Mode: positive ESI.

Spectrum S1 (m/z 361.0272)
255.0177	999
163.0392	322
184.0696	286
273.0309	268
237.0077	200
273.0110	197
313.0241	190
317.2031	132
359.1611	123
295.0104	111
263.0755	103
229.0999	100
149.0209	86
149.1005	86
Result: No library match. Tentative formulas, best first: C11H13N4O6S2+, score 0.16. Neutral losses: CH4S to 313.0241. tR 3.4 min.

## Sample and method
Source given for the study: animalia
MS platform: maXis
Preparation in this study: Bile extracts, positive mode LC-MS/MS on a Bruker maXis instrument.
Method: positive mode LC-MS/MS, maXis
Material: bile
Dataset: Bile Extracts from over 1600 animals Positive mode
Keywords: Bile Acids, Animals, Bile Salts
